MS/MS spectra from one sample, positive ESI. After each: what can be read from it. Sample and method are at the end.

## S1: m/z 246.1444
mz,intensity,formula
69.0698,7,C5H9+
72.0807,5,C4H10N+
86.0963,23,C5H12N+
87.0552,36,C3H7N2O+
129.1022,9,C6H13N2O+
132.1017,20,C6H14NO2+
141.1021,33,C7H13N2O+
143.1176,12,C7H15N2O+
147.1127,11,C6H15N2O2+ (C4H5NO2 lost)
155.1173,7,C8H15N2O+ (C2H5NO3 lost)
166.0861,63,C9H12NO2+ (CH8N2O2 lost)
169.0970,6,C8H13N2O2+ (C2H7NO2 lost)
183.1127,12,C9H15N2O2+ (CH5NO2 lost)
187.1076,58,C8H15N2O3+ (C2H5NO lost)
200.1394,27,C9H18N3O2+ (CH2O2 lost)
212.0914,100,
229.1179,40,C10H17N2O4+ (NH3 lost)
246.1449,9,C10H20N3O4+ (precursor)
Ion C10H20N3O4+, likely [M+H]+ of C10H19N3O4; structure open. Likely class: Carboxylic acids and derivatives. Estimated probability 0.97. Elutes at 7.3 min.
Chance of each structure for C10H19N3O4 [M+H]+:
Asparaginyl-Isoleucine, CCC(C)C(NC(=O)C(N)CC(N)=O)C(=O)O, p=18%
Asn-Leu, CC(C)CC(NC(=O)C(N)CC(N)=O)C(=O)O, p=4%
none of these, p=78%

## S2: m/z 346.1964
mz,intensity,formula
72.0807,29,C4H10N+
86.0963,79,C5H12N+
185.1646,100,C10H21N2O+
213.1594,39,C11H21N2O2+
233.1128,21,C9H17N2O5+
Ion C15H28N3O6+, likely [M+H]+ of C15H27N3O6; structure open. Likely class: Polypeptides. Estimated probability 0.98. Elutes at 7.4 min.
Chance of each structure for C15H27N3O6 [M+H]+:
Leu-Val-Asp, CC(C)CC(N)C(=O)NC(C(=O)NC(CC(=O)O)C(=O)O)C(C)C, p=30%
Ile-Val-Asp, CCC(C)C(N)C(=O)NC(C(=O)NC(CC(=O)O)C(=O)O)C(C)C, p=10%
none of these, p=60%

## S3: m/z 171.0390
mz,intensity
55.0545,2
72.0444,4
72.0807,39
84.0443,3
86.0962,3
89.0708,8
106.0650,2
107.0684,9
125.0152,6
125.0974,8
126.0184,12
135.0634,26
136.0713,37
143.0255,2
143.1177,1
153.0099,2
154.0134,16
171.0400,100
Neutral losses: NH3 to 154.0134, HCl to 135.0634, CH3NO to 126.0184. Fragments with one fitting formula: 154.0134 C6H4NO4+, 126.0184 C5H4NO3+, 84.0443 C4H6NO+, 72.0444 C3H6NO+. Elutes at 7.3 min.

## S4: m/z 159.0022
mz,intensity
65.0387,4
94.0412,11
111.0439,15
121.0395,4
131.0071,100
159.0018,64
Neutral losses: CO to 131.0071. Elutes at 7.3 min.

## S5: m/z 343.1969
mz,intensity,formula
70.0651,100,C4H8N+
72.0807,18,C4H10N+
84.0808,14,C5H10N+
86.0965,28,C5H12N+
92.0783,7,
116.0701,9,C5H10NO2+
129.1020,34,C6H13N2O+
147.1127,21,C6H15N2O2+
169.1338,33,C9H17N2O+
183.1488,7,C10H19N2O+
187.1076,65,C8H15N2O3+
197.1284,10,C10H17N2O2+
211.1441,12,C11H19N2O2+
228.1713,7,
230.1134,84,C9H16N3O4+
244.1653,15,C11H22N3O3+ (C4H5NO2 lost)
326.1785,7,
343.1974,59,C15H27N4O5+ (precursor)
Ion C15H27N4O5+, likely [M+H]+ of C15H26N4O5; structure open. Estimated probability 0.82. Elutes at 7.5 min.
Chance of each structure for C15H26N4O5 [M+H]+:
Ile-Pro-Asn, CCC(C)C(N)C(=O)N1CCCC1C(=O)NC(CC(N)=O)C(=O)O, p=15%
CCC(C)C(N)C(=O)N1CCCC1C(=O)NC(CC(=O)O)C(N)=O (in silico), p=3%
none of these, p=82%

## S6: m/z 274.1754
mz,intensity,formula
70.0651,5,C4H8N+
74.0600,5,C3H8NO+
86.0963,56,C5H12N+
113.0596,3,
129.1019,6,C6H13N2O+
133.0604,3,
144.1017,8,C7H14NO2+
157.1334,100,C8H17N2O+
161.1282,20,C7H17N2O2+
170.0367,10,
171.0401,27,
175.1187,4,
185.1283,28,C9H17N2O2+ (C3H7NO2 lost)
203.1384,4,C9H19N2O3+ (C3H5NO lost)
233.1493,7,C10H21N2O4+ (C2H3N lost)
Ion C12H24N3O4+, likely [M+H]+ of C12H23N3O4; structure open. Estimated probability 0.94. Elutes at 7.5 min.
Chance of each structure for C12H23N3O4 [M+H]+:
Ile-Ala-Ala, CCC(C)C(N)C(=O)NC(C)C(=O)NC(C)C(=O)O, p=13%
Leu-Ala-Ala, CC(C)CC(N)C(=O)NC(C)C(=O)NC(C)C(=O)O, p=7%
Ala-Ile-Ala, CCC(C)C(NC(=O)C(C)N)C(=O)NC(C)C(=O)O, p=5%
Ala-Leu-Ala, CC(C)CC(NC(=O)C(C)N)C(=O)NC(C)C(=O)O, p=3%
none of these, p=72%

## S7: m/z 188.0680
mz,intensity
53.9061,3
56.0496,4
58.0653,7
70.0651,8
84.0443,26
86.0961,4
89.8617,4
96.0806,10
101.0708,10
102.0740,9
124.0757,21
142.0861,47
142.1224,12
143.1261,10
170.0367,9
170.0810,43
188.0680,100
Ion formula C9H11NNaO2+; adduct and structure open. Another ion of the same compound would help confirm this. Elutes at 7.3 min.

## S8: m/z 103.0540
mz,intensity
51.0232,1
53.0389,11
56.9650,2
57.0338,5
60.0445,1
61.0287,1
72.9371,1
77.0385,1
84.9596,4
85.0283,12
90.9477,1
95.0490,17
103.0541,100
Ion formula C8H7+; adduct and structure open. Elutes at 7.4 min.

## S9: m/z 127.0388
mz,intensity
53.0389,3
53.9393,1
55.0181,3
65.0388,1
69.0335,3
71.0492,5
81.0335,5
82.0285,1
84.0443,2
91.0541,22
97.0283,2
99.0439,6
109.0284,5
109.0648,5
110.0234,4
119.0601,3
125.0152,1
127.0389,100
Ion formula C6H7O3+; adduct and structure open. Elutes at 7.5 min.

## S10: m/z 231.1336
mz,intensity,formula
74.0599,4,
84.0806,16,C5H10N+
126.0912,100,C7H12NO+
130.0861,24,C6H12NO2+
143.1177,3,
184.1165,11,
189.1231,11,C8H17N2O3+ (C2H2O lost)
213.1232,6,C10H17N2O3+ (H2O lost)
231.1340,10,C10H19N2O4+ (precursor)
[M+H]+ of C10H18N2O4, probably N,N'-Diacetyl-lysine, CC(=O)NCCCCC(NC(C)=O)C(=O)O. Likely class: Carboxylic acids and derivatives. Estimated probability 0.75. Elutes at 7.4 min.
Chance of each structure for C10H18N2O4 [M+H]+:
N,N'-Diacetyl-lysine, CC(=O)NCCCCC(NC(C)=O)C(=O)O, p=75%
none of these, p=25%

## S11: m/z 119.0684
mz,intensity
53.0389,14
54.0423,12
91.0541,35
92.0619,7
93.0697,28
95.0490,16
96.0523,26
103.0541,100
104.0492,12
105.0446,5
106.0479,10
Tentative composition C8H8N+. The selected precursor is its M+1 isotope peak. Elutes at 7.3 min.

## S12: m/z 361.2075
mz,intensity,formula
72.0808,6,C4H10N+
74.0600,12,C3H8NO+
83.0598,5,C4H7N2+
84.0442,6,C4H6NO+
86.0963,15,C5H12N+
101.0709,5,C4H9N2O+
102.0549,9,C4H8NO2+
120.0654,100,C4H10NO3+
129.0657,14,C5H9N2O2+
196.1443,62,C10H18N3O+
197.1282,59,C10H17N2O2+
200.1391,11,C9H18N3O2+
214.1546,57,C10H20N3O2+
224.1390,34,C11H18N3O2+
225.1230,10,C11H17N2O3+
242.1493,17,C11H20N3O3+
326.1704,12,C15H24N3O5+ (H2O + NH3 lost)
343.1969,45,C15H27N4O5+ (H2O lost)
Ion C15H29N4O6+, likely [M+H]+ of C15H28N4O6; structure open. Estimated probability 0.98. Elutes at 7.1 min.
Chance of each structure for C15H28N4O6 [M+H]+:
Gln-Leu-Thr, CC(C)CC(NC(=O)C(N)CCC(N)=O)C(=O)NC(C(=O)O)C(C)O, p=11%
Gln-Ile-Thr, CCC(C)C(NC(=O)C(N)CCC(N)=O)C(=O)NC(C(=O)O)C(C)O, p=8%
none of these, p=81%

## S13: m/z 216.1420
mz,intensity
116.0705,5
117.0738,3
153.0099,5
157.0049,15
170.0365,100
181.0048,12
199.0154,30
Ion formula C10H19N2O3+; adduct and structure open. The selected precursor is its M+1 isotope peak. Elutes at 7.3 min.

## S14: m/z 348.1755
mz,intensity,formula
70.0651,5,C4H8N+
74.0601,4,C3H8NO+
84.0442,3,
86.0963,19,C5H12N+
130.0499,4,C5H8NO3+
148.0604,19,C5H10NO4+
173.1283,100,C8H17N2O2+
187.1440,55,C9H19N2O2+
201.1231,24,C9H17N2O3+
215.1387,13,C10H19N2O3+
247.1288,3,
Ion C14H26N3O7+, likely [M+H]+ of C14H25N3O7; structure open. Likely class: Polypeptides. Estimated probability 0.97. Elutes at 7.2 min.
Chance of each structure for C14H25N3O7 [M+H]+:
Leu-Ser-Glu, CC(C)CC(N)C(=O)NC(CO)C(=O)NC(CCC(=O)O)C(=O)O, p=17%
none of these, p=83%

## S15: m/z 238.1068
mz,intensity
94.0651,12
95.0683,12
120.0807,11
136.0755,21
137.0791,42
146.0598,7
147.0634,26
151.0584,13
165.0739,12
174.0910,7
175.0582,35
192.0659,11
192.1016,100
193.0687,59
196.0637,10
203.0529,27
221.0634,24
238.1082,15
Ion C12H16NO4+, likely [M+H]+ of C12H15NO4; structure open. Much of the strong signal is not assigned to this ion. Elutes at 7.4 min.

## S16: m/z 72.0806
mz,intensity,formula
53.0389,3,
55.0545,86,C4H7+ (NH3 lost)
57.0575,29,
72.0807,100,C4H10N+ (precursor)
Ion formula C4H10N+; adduct and structure open. May be an in-source fragment. Estimated probability 1.00. Elutes at 7.5 min.

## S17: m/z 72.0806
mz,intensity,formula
53.0389,3,
55.0545,87,C4H7+ (NH3 lost)
56.0497,3,
57.0575,29,
72.0807,100,C4H10N+ (precursor)
Ion formula C4H10N+; adduct and structure open. May be an in-source fragment. Estimated probability 1.00. Elutes at 7.4 min.

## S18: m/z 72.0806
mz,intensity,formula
53.0389,4,
55.0545,100,C4H7+ (NH3 lost)
56.0497,5,C3H6N+ (CH4 lost)
57.0575,32,
72.0807,88,C4H10N+ (precursor)
Ion formula C4H10N+; adduct and structure open. May be an in-source fragment. Estimated probability 1.00. Elutes at 7.2 min.

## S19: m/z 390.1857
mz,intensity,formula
84.0443,8,C4H6NO+
86.0963,66,C5H12N+
102.0548,17,C4H8NO2+
129.0657,4,C5H9N2O2+
130.0498,10,C5H8NO3+
148.0602,53,C5H10NO4+
197.1283,33,C10H17N2O2+
215.1386,100,C10H19N2O3+
225.1230,7,C11H17N2O3+
241.0822,9,C10H13N2O5+
243.1335,55,C11H19N2O4+
259.0919,28,C10H15N2O6+
277.1017,6,C10H17N2O7+
390.1849,5,C16H28N3O8+ (precursor)
[M+H]+ of C16H27N3O8; a weak lead is Leu-Glu-Glu, CC(C)CC(N)C(=O)NC(CCC(=O)O)C(=O)NC(CCC(=O)O)C(=O)O or something close to it. Likely class: Polypeptides. Estimated probability 0.52. Elutes at 7.3 min.
Chance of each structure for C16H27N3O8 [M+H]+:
Leu-Glu-Glu, CC(C)CC(N)C(=O)NC(CCC(=O)O)C(=O)NC(CCC(=O)O)C(=O)O, p=40%
Ile-Glu-Glu, CCC(C)C(N)C(=O)NC(CCC(=O)O)C(=O)NC(CCC(=O)O)C(=O)O, p=6%
none of these, p=54%

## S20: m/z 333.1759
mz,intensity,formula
60.0446,17,C2H6NO+
86.0962,34,C5H12N+
87.0552,37,C3H7N2O+
129.0657,17,C5H9N2O2+
132.1018,22,C6H14NO2+
157.0606,46,C6H9N2O3+
173.1282,25,C8H17N2O2+
174.0871,100,C6H12N3O3+
183.1129,17,C9H15N2O2+
184.0715,18,C7H10N3O3+
201.1231,22,C9H17N2O3+
202.0819,89,C7H12N3O4+
219.1335,62,C9H19N2O4+
229.1177,26,C10H17N2O4+
270.1442,38,C12H20N3O4+ (CH5NO2 lost)
299.1232,23,
315.1657,33,C13H23N4O5+ (H2O lost)
316.1496,28,C13H22N3O6+ (NH3 lost)
Ion C13H25N4O6+, likely [M+H]+ of C13H24N4O6; structure open. Likely class: Polypeptides. Estimated probability 0.99. Elutes at 7.5 min.
Chance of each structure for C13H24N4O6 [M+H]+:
Asn-Ser-Leu, CC(C)CC(NC(=O)C(CO)NC(=O)C(N)CC(N)=O)C(=O)O, p=21%
none of these, p=79%

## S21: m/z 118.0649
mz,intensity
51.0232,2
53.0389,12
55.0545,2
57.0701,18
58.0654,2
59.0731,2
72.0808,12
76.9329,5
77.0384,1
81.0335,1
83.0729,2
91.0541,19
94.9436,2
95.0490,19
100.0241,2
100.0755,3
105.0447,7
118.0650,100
Tentative composition C8H8N+. Elutes at 7.3 min.

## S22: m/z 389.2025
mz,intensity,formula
86.0963,100,C5H12N+
131.1178,37,C6H15N2O+
148.0604,12,C5H10NO4+
196.1440,7,C10H18N3O+
197.1281,9,C10H17N2O2+
203.1025,3,
208.0962,5,C11H14NO3+
214.1546,9,C10H20N3O2+
224.1388,3,
225.1229,20,C11H17N2O3+
241.0813,4,C10H13N2O5+
242.1494,51,C11H20N3O3+
258.1079,18,C10H16N3O5+
259.0919,14,C10H15N2O6+
276.1189,11,C10H18N3O6+
371.1910,7,C16H27N4O6+ (H2O lost)
372.1760,4,
389.2003,5,C16H29N4O7+ (precursor)
[M+H]+ of C16H28N4O7; a weak lead is Leu-Gln-Glu, CC(C)CC(N)C(=O)NC(CCC(N)=O)C(=O)NC(CCC(=O)O)C(=O)O or something close to it. Estimated probability 0.51. Elutes at 7.2 min.
Chance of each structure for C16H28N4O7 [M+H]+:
Ile-Gln-Glu, CCC(C)C(N)C(=O)NC(CCC(N)=O)C(=O)NC(CCC(=O)O)C(=O)O, p=17%
Leu-Gln-Glu, CC(C)CC(N)C(=O)NC(CCC(N)=O)C(=O)NC(CCC(=O)O)C(=O)O, p=11%
none of these, p=72%

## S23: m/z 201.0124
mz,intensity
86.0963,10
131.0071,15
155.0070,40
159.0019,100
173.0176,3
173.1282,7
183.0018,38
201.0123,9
Neutral losses: H2O to 183.0018, C2H2O to 159.0019, CH2O2 to 155.0070. Elutes at 7.3 min.

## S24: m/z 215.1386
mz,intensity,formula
70.0651,5,C4H8N+
72.0807,45,C4H10N+
116.0705,100,C5H10NO2+ (C5H9NO lost)
215.1386,15,C10H19N2O3+ (precursor)
[M+H]+ of C10H18N2O3; probably Valylproline, CC(C)C(N)C(=O)N1CCCC1C(=O)O or a near isomer. Likely class: Carboxylic acids and derivatives. Estimated probability 0.77. Elutes at 7.3 min.
Chance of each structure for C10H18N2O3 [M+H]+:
Valylproline, CC(C)C(N)C(=O)N1CCCC1C(=O)O, p=77%
none of these, p=23%

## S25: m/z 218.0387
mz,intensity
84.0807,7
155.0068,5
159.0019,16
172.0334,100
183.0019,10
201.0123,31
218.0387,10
Ion formula C9H11ClNO3+; adduct and structure open. The selected precursor is its M+2 isotope peak. Elutes at 7.3 min.

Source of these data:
Source: Homo sapiens
Material: vaginal fluid
Method: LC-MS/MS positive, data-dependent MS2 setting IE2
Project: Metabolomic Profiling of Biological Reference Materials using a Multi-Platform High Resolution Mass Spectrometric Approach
Tags: Metabolomics, Biofluid
